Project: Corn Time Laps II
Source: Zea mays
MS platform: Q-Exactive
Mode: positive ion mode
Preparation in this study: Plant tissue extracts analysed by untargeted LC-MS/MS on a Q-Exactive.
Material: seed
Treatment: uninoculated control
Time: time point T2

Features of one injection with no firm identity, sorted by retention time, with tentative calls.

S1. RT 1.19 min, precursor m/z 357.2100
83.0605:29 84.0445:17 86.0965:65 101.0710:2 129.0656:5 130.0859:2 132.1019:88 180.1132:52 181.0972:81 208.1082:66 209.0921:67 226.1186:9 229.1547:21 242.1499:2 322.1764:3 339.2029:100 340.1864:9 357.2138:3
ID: Best ion formula, uncertain: C16H29N4O5+. Confidence 0.79.
Fragment ions: 357.2138: C16H29N4O5+ (precursor); 340.1864: C16H26N3O5+ (NH3 lost); 339.2029: C16H27N4O4+ (H2O lost); 229.1547: C11H21N2O3+; 226.1186: C10H16N3O3+; 209.0921: C10H13N2O3+; 208.1082: C10H14N3O2+; 181.0972: C9H13N2O2+; 180.1132: C9H14N3O+; 132.1019: C6H14NO2+; 129.0656: C5H9N2O2+; 86.0965: C5H12N+; 84.0445: C4H6NO+; 83.0605: C4H7N2+

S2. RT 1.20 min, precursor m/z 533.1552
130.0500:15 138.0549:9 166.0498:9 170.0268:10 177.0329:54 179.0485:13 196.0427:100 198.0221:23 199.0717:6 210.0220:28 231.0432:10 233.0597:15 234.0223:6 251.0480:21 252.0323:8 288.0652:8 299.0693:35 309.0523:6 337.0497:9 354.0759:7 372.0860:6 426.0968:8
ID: Ion C20H29N4O11S+, likely [M+H]+ of C20H28N4O11S; structure open. Class: Carboxylic acids and derivatives. Confidence 0.81.
Fragment ions: 426.0968: C17H20N3O8S+; 372.0860: C14H18N3O7S+; 354.0759: C14H16N3O6S+; 299.0693: C12H15N2O5S+; 234.0223: C11H8NO3S+; 210.0220: C9H8NO3S+; 199.0717: C8H11N2O4+; 198.0221: C8H8NO3S+; 196.0427: C9H10NO2S+; 170.0268: C7H8NO2S+; 166.0498: C8H8NO3+; 138.0549: C7H8NO2+; 130.0500: C5H8NO3+

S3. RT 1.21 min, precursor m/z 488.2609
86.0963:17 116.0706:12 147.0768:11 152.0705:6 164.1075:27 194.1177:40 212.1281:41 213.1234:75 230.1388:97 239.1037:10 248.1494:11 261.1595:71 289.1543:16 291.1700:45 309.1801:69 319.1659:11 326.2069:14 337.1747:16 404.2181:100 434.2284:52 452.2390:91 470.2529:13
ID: Ion C22H38N3O9+, likely [M+H]+ of C22H37N3O9; structure open. Confidence 0.85.
Possible structures for C22H37N3O9 [M+H]+ (probability): CC(C)CC(NCC(=O)C(O)C(O)C(O)CO)C(=O)N1CCCC1C(=O)N1CCCC1C(=O)O (in silico) (9%); CCC(C)C(NCC(=O)C(O)C(O)C(O)CO)C(=O)N1CCCC1C(=O)N1CCCC1C(=O)O (in silico) (5%); none of these (86%)
Fragment ions: 452.2390: C22H34N3O7+ (2 H2O lost); 434.2284: C22H32N3O6+ (3 H2O lost); 404.2181: C21H30N3O5+ (CH8O4 lost); 337.1747: C17H25N2O5+; 326.2069: C16H28N3O4+; 309.1801: C16H25N2O4+; 291.1700: C16H23N2O3+; 261.1595: C15H21N2O2+; 248.1494: C11H22NO5+; 239.1037: C11H15N2O4+; 230.1388: C11H20NO4+; 213.1234: C10H17N2O3+; 212.1281: C11H18NO3+; 194.1177: C11H16NO2+; 164.1075: C10H14NO+; 152.0705: C8H10NO2+; 147.0768: C5H11N2O3+; 116.0706: C5H10NO2+; 86.0963: C5H12N+

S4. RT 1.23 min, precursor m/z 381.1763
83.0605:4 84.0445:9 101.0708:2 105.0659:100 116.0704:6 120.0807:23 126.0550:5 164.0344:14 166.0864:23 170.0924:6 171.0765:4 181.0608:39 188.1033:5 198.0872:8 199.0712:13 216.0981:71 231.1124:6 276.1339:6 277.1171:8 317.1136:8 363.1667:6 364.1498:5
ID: [M+H]+ of C17H24N4O6; probably Ser-Gln-Phe, NC(=O)CCC(NC(=O)C(N)CO)C(=O)NC(Cc1ccccc1)C(=O)O or a near isomer. Class: Polypeptides. Confidence 0.70.
Possible structures for C17H24N4O6 [M+H]+ (probability): Ser-Gln-Phe, NC(=O)CCC(NC(=O)C(N)CO)C(=O)NC(Cc1ccccc1)C(=O)O (70%); none of these (30%)
Fragment ions: 364.1498: C17H22N3O6+ (NH3 lost); 363.1667: C17H23N4O5+ (H2O lost); 317.1136: C16H17N2O5+ (CH8N2O lost); 277.1171: C14H17N2O4+; 276.1339: C14H18N3O3+; 231.1124: C13H15N2O2+; 216.0981: C8H14N3O4+; 199.0712: C8H11N2O4+; 198.0872: C8H12N3O3+; 188.1033: C7H14N3O3+; 181.0608: C8H9N2O3+; 171.0765: C7H11N2O3+; 170.0924: C7H12N3O2+; 166.0864: C9H12NO2+; 164.0344: C8H6NO3+; 126.0550: C6H8NO2+; 120.0807: C8H10N+; 116.0704: C5H10NO2+; 105.0659: C3H9N2O2+; 84.0445: C4H6NO+; 83.0605: C4H7N2+

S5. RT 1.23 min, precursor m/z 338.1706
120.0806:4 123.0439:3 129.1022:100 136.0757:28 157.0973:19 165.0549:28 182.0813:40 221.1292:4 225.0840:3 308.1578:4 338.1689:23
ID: [M+H]+ of C16H23N3O5; a weak lead is Val-Gly-Tyr, CC(C)C(N)C(=O)NCC(=O)NC(Cc1ccc(O)cc1)C(=O)O or something close to it. Confidence 0.52.
Possible structures for C16H23N3O5 [M+H]+ (probability): Val-Gly-Tyr, CC(C)C(N)C(=O)NCC(=O)NC(Cc1ccc(O)cc1)C(=O)O (27%); Gly-Val-Tyr, CC(C)C(NC(=O)CN)C(=O)NC(Cc1ccc(O)cc1)C(=O)O (13%); none of these (60%)
Fragment ions: 338.1689: C16H24N3O5+ (precursor); 221.1292: C12H17N2O2+; 182.0813: C9H12NO3+; 165.0549: C9H9O3+; 157.0973: C7H13N2O2+; 136.0757: C8H10NO+; 129.1022: C6H13N2O+; 120.0806: C8H10N+

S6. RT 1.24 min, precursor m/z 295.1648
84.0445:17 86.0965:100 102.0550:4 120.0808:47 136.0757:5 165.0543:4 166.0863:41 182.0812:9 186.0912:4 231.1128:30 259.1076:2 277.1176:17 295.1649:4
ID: [M+H]+ of C15H22N2O4; a weak lead is H-Leu-Tyr-OH, CC(C)CC(N)C(=O)NC(Cc1ccc(O)cc1)C(=O)O or something close to it. Class: Carboxylic acids and derivatives. Confidence 0.55.
Possible structures for C15H22N2O4 [M+H]+ (probability): H-Leu-Tyr-OH, CC(C)CC(N)C(=O)NC(Cc1ccc(O)cc1)C(=O)O (55%); Ile-Tyr, CCC(C)C(N)C(=O)NC(Cc1ccc(O)cc1)C(=O)O (11%); none of these (34%)
Fragment ions: 295.1649: C15H23N2O4+ (precursor); 231.1128: C13H15N2O2+ (C2H8O2 lost); 182.0812: C9H12NO3+; 166.0863: C9H12NO2+; 136.0757: C8H10NO+; 120.0808: C8H10N+; 86.0965: C5H12N+; 84.0445: C4H6NO+

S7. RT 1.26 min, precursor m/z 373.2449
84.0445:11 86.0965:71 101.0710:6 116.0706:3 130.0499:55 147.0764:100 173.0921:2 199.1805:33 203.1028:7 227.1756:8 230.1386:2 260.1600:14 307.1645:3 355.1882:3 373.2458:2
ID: [M+H]+ of C17H32N4O5; a weak lead is Ile-Ile-Gln, CCC(C)C(N)C(=O)NC(C(=O)NC(CCC(N)=O)C(=O)O)C(C)CC or something close to it. Class: Polypeptides. Confidence 0.52.
Possible structures for C17H32N4O5 [M+H]+ (probability): Leu-Leu-Gln, CC(C)CC(N)C(=O)NC(CC(C)C)C(=O)NC(CCC(N)=O)C(=O)O (12%); Ile-Ile-Gln, CCC(C)C(N)C(=O)NC(C(=O)NC(CCC(N)=O)C(=O)O)C(C)CC (9%); Leu-Ile-Gln, CCC(C)C(NC(=O)C(N)CC(C)C)C(=O)NC(CCC(N)=O)C(=O)O (8%); Ile-Leu-Gln, CCC(C)C(N)C(=O)NC(CC(C)C)C(=O)NC(CCC(N)=O)C(=O)O (7%); none of these (64%)
Fragment ions: 373.2458: C17H33N4O5+ (precursor); 260.1600: C11H22N3O4+; 227.1756: C12H23N2O2+; 203.1028: C8H15N2O4+; 199.1805: C11H23N2O+; 147.0764: C5H11N2O3+; 130.0499: C5H8NO3+; 101.0710: C4H9N2O+; 86.0965: C5H12N+; 84.0445: C4H6NO+

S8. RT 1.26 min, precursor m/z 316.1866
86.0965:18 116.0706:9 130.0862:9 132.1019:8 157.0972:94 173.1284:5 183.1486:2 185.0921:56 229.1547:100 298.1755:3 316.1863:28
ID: Ion C14H26N3O5+, likely [M+H]+ of C14H25N3O5; structure open. Confidence 1.00.
Possible structures for C14H25N3O5 [M+H]+ (probability): Ser-Pro-Ile, CCC(C)C(NC(=O)C1CCCN1C(=O)C(N)CO)C(=O)O (30%); Ser-Pro-Leu, CC(C)CC(NC(=O)C1CCCN1C(=O)C(N)CO)C(=O)O (21%); none of these (49%)
Fragment ions: 316.1863: C14H26N3O5+ (precursor); 229.1547: C11H21N2O3+ (C3H5NO2 lost); 185.0921: C8H13N2O3+; 173.1284: C8H17N2O2+; 157.0972: C7H13N2O2+; 132.1019: C6H14NO2+; 130.0862: C6H12NO2+; 116.0706: C5H10NO2+; 86.0965: C5H12N+

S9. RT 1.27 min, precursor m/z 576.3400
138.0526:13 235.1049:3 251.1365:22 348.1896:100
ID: Candidate ion formulas, none certain: C32H47N3NaO5+ 0.11.

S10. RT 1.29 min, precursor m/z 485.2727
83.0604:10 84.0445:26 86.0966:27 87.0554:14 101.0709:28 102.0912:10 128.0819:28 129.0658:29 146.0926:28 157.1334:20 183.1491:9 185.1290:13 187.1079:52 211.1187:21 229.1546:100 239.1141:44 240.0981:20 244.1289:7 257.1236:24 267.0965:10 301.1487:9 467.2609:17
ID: Ion C21H37N6O7+, likely [M+H]+ of C21H36N6O7; structure open. Confidence 0.80.
Fragment ions: 467.2609: C21H35N6O6+ (H2O lost); 257.1236: C10H17N4O4+; 244.1289: C10H18N3O4+; 240.0981: C10H14N3O4+; 239.1141: C10H15N4O3+; 229.1546: C11H21N2O3+; 211.1187: C9H15N4O2+; 187.1079: C8H15N2O3+; 185.1290: C9H17N2O2+; 183.1491: C10H19N2O+; 157.1334: C8H17N2O+; 146.0926: C5H12N3O2+; 129.0658: C5H9N2O2+; 128.0819: C5H10N3O+; 102.0912: C5H12NO+; 101.0709: C4H9N2O+; 87.0554: C3H7N2O+; 86.0966: C5H12N+; 84.0445: C4H6NO+; 83.0604: C4H7N2+

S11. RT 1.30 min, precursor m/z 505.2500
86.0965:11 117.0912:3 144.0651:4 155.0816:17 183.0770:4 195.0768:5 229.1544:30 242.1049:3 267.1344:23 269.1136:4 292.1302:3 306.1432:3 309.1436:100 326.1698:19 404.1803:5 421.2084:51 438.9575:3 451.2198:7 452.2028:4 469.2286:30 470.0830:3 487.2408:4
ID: Best ion formula, uncertain: C21H37N4O10+. Confidence 0.77.
Fragment ions: 469.2286: C21H33N4O8+ (2 H2O lost); 452.2028: C21H30N3O8+ (2 H2O + NH3 lost); 451.2198: C21H31N4O7+ (3 H2O lost); 404.1803: C20H26N3O6+; 326.1698: C15H24N3O5+; 309.1436: C15H21N2O5+; 267.1344: C13H19N2O4+; 229.1544: C11H21N2O3+; 195.0768: C9H11N2O3+; 155.0816: C7H11N2O2+; 86.0965: C5H12N+

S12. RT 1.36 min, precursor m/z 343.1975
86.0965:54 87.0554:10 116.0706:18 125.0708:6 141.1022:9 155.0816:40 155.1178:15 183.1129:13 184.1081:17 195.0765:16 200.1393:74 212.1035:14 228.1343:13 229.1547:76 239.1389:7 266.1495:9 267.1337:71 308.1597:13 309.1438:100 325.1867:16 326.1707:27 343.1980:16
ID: Composition C15H27N4O5+; not identified further. Class: Carboxylic acids and derivatives. Confidence 1.00.
Fragment ions: 343.1980: C15H27N4O5+ (precursor); 326.1707: C15H24N3O5+ (NH3 lost); 325.1867: C15H25N4O4+ (H2O lost); 308.1597: C15H22N3O4+ (H2O + NH3 lost); 267.1337: C13H19N2O4+ (C2H8N2O lost); 266.1495: C13H20N3O3+ (C2H7NO2 lost); 239.1389: C12H19N2O3+; 229.1547: C11H21N2O3+; 228.1343: C10H18N3O3+; 212.1035: C9H14N3O3+; 200.1393: C9H18N3O2+; 195.0765: C9H11N2O3+; 184.1081: C8H14N3O2+; 183.1129: C9H15N2O2+; 155.1178: C8H15N2O+; 155.0816: C7H11N2O2+; 141.1022: C7H13N2O+; 125.0708: C6H9N2O+; 116.0706: C5H10NO2+; 87.0554: C3H7N2O+; 86.0965: C5H12N+

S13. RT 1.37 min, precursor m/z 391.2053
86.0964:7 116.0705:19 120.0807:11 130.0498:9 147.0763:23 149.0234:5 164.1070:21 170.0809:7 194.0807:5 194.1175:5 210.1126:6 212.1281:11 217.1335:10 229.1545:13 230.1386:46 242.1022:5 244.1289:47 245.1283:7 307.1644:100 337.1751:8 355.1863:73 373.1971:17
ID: Ion C17H31N2O8+, likely [M+H]+ of C17H30N2O8; structure open. This scan alone may not settle the call. Confidence 0.78.
Possible structures for C17H30N2O8 [M+H]+ (probability): CC(C)CC(NCC(=O)C(O)C(O)C(O)CO)C(=O)N1CCCC1C(=O)O (in silico) (11%); none of these (89%)
Fragment ions: 373.1971: C17H29N2O7+ (H2O lost); 355.1863: C17H27N2O6+ (2 H2O lost); 337.1751: C17H25N2O5+ (3 H2O lost); 307.1644: C16H23N2O4+ (CH8O4 lost); 245.1283: C14H17N2O2+; 242.1022: C11H16NO5+; 230.1386: C11H20NO4+; 229.1545: C11H21N2O3+; 212.1281: C11H18NO3+; 210.1126: C11H16NO3+; 194.1175: C11H16NO2+; 194.0807: C10H12NO3+; 170.0809: C8H12NO3+; 164.1070: C10H14NO+; 149.0234: C8H5O3+; 147.0763: C5H11N2O3+; 130.0498: C5H8NO3+; 120.0807: C8H10N+; 116.0705: C5H10NO2+; 86.0964: C5H12N+

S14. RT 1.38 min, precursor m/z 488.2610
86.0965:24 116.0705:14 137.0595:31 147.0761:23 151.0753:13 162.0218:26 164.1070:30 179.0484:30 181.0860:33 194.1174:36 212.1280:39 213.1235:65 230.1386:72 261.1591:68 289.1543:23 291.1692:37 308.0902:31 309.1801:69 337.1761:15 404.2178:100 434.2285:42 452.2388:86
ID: Candidate ion formulas, none certain: C22H38N3O9+ 0.18. Losses from the precursor: 2 H2O to 452.2388, 3 H2O to 434.2285. Low-mass fragments fit 164.1070 C10H14NO+, 147.0761 C5H11N2O3+, 116.0705 C5H10NO2+, 86.0965 C5H12N+. Often a marker: 86.0965 (leucine or isoleucine immonium); isomers are possible.

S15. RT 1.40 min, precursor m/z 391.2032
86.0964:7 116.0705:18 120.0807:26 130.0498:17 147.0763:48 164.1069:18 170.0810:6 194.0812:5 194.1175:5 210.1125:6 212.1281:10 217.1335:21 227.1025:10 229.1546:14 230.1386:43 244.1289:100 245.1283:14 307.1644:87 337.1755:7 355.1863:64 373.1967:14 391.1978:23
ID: Low-mass fragments fit 164.1069 C10H14NO+, 147.0763 C5H11N2O3+, 130.0498 C5H8NO3+, 120.0807 C8H10N+, 116.0705 C5H10NO2+, 86.0964 C5H12N+. Often a marker: 120.0807 (phenylalanine immonium); isomers are possible.

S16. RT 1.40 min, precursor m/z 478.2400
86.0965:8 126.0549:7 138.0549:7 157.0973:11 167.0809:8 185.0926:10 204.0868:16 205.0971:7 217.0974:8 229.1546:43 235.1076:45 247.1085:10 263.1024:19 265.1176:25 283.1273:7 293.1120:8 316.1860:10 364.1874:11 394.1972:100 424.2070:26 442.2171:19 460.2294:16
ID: Best ion formula, uncertain: C20H36N3O10+. Confidence 0.64.
Possible structures for C20H35N3O10 [M+H]+ (probability): CC(C)CC(NC(=O)C1CCCN1C(=O)C(CO)NCC(=O)C(O)C(O)C(O)CO)C(=O)O (in silico) (6%); CCC(C)C(NC(=O)C1CCCN1C(=O)C(CO)NCC(=O)C(O)C(O)C(O)CO)C(=O)O (in silico) (4%); none of these (90%)
Fragment ions: 460.2294: C20H34N3O9+ (H2O lost); 442.2171: C20H32N3O8+ (2 H2O lost); 424.2070: C20H30N3O7+ (3 H2O lost); 394.1972: C19H28N3O6+ (CH8O4 lost); 364.1874: C18H26N3O5+; 316.1860: C14H26N3O5+; 247.1085: C13H15N2O3+; 235.1076: C12H15N2O3+; 229.1546: C11H21N2O3+; 217.0974: C12H13N2O2+; 205.0971: C11H13N2O2+; 204.0868: C8H14NO5+; 185.0926: C8H13N2O3+; 167.0809: C8H11N2O2+; 157.0973: C7H13N2O2+; 138.0549: C7H8NO2+; 126.0549: C6H8NO2+; 86.0965: C5H12N+

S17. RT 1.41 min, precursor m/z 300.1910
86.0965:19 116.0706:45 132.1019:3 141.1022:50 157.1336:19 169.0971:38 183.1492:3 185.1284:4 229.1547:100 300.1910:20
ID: [M+H]+ of C14H25N3O4; a weak lead is Ala-Pro-Ile, CCC(C)C(NC(=O)C1CCCN1C(=O)C(C)N)C(=O)O or something close to it. Confidence 0.52.
Possible structures for C14H25N3O4 [M+H]+ (probability): Ala-Pro-Ile, CCC(C)C(NC(=O)C1CCCN1C(=O)C(C)N)C(=O)O (29%); Ala-Ile-Pro, CCC(C)C(NC(=O)C(C)N)C(=O)N1CCCC1C(=O)O (9%); Ala-Pro-Leu, CC(C)CC(NC(=O)C1CCCN1C(=O)C(C)N)C(=O)O (6%); Ala-Leu-Pro, CC(C)CC(NC(=O)C(C)N)C(=O)N1CCCC1C(=O)O (4%); none of these (52%)
Fragment ions: 300.1910: C14H26N3O4+ (precursor); 229.1547: C11H21N2O3+ (C3H5NO lost); 185.1284: C9H17N2O2+; 169.0971: C8H13N2O2+; 157.1336: C8H17N2O+; 141.1022: C7H13N2O+; 116.0706: C5H10NO2+; 86.0965: C5H12N+

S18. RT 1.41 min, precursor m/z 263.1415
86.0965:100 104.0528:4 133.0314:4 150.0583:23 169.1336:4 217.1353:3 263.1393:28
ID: Ion C11H23N2O3S+, likely [M+H]+ of C11H22N2O3S; structure open. Class: Carboxylic acids and derivatives. Confidence 0.92.
Possible structures for C11H22N2O3S [M+H]+ (probability): Leu-met, CSCCC(NC(=O)C(N)CC(C)C)C(=O)O (17%); H-Ile-Met-OH, CCC(C)C(N)C(=O)NC(CCSC)C(=O)O (7%); none of these (76%)
Fragment ions: 263.1393: C11H23N2O3S+ (precursor); 169.1336: C9H17N2O+ (C2H6O2S lost); 150.0583: C5H12NO2S+; 133.0314: C5H9O2S+; 104.0528: C4H10NS+; 86.0965: C5H12N+

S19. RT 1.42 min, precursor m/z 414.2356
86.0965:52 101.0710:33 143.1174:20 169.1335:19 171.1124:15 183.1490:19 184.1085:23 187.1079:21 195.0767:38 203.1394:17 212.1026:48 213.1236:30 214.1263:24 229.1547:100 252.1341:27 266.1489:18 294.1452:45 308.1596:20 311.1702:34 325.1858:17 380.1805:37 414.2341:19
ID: Ion C18H32N5O6+, likely [M+H]+ of C18H31N5O6; structure open. This scan alone may not settle the call. Confidence 0.71.
Fragment ions: 414.2341: C18H32N5O6+ (precursor); 325.1858: C15H25N4O4+ (C3H7NO2 lost); 311.1702: C14H23N4O4+; 308.1596: C15H22N3O4+; 294.1452: C14H20N3O4+; 266.1489: C13H20N3O3+; 252.1341: C12H18N3O3+; 229.1547: C11H21N2O3+; 213.1236: C10H17N2O3+; 212.1026: C9H14N3O3+; 203.1394: C9H19N2O3+; 195.0767: C9H11N2O3+; 187.1079: C8H15N2O3+; 184.1085: C8H14N3O2+; 183.1490: C10H19N2O+; 171.1124: C8H15N2O2+; 169.1335: C9H17N2O+; 143.1174: C7H15N2O+; 101.0710: C4H9N2O+; 86.0965: C5H12N+

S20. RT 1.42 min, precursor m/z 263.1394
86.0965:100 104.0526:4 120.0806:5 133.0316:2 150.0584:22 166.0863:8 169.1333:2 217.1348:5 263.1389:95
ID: Best ion formula, uncertain: C14H19N2O3+. May be an in-source fragment. Confidence 0.76.
Fragment ions: 263.1389: C14H19N2O3+ (precursor); 166.0863: C9H12NO2+ (C5H7NO lost); 120.0806: C8H10N+; 86.0965: C5H12N+

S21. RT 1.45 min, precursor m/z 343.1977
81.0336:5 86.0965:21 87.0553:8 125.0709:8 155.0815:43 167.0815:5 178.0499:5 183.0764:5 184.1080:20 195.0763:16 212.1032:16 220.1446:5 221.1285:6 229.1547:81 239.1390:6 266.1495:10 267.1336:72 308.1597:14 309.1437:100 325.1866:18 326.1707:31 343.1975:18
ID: Best ion formula, uncertain: C15H27N4O5+. Confidence 0.77.
Fragment ions: 343.1975: C15H27N4O5+ (precursor); 326.1707: C15H24N3O5+ (NH3 lost); 325.1866: C15H25N4O4+ (H2O lost); 308.1597: C15H22N3O4+ (H2O + NH3 lost); 267.1336: C13H19N2O4+ (C2H8N2O lost); 266.1495: C13H20N3O3+ (C2H7NO2 lost); 239.1390: C12H19N2O3+; 229.1547: C11H21N2O3+; 221.1285: C12H17N2O2+; 220.1446: C12H18N3O+; 212.1032: C9H14N3O3+; 195.0763: C9H11N2O3+; 184.1080: C8H14N3O2+; 183.0764: C8H11N2O3+; 178.0499: C9H8NO3+; 167.0815: C8H11N2O2+; 155.0815: C7H11N2O2+; 125.0709: C6H9N2O+; 87.0553: C3H7N2O+; 86.0965: C5H12N+; 81.0336: C5H5O+

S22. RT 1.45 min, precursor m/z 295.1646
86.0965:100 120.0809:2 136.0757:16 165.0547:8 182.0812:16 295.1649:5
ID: [M+H]+ of C15H22N2O4; a weak lead is H-Leu-Tyr-OH, CC(C)CC(N)C(=O)NC(Cc1ccc(O)cc1)C(=O)O or something close to it. Class: Carboxylic acids and derivatives. Confidence 0.65.
Possible structures for C15H22N2O4 [M+H]+ (probability): H-Leu-Tyr-OH, CC(C)CC(N)C(=O)NC(Cc1ccc(O)cc1)C(=O)O (65%); Ile-Tyr, CCC(C)C(N)C(=O)NC(Cc1ccc(O)cc1)C(=O)O (11%); none of these (24%)
Fragment ions: 295.1649: C15H23N2O4+ (precursor); 182.0812: C9H12NO3+; 165.0547: C9H9O3+; 136.0757: C8H10NO+; 86.0965: C5H12N+
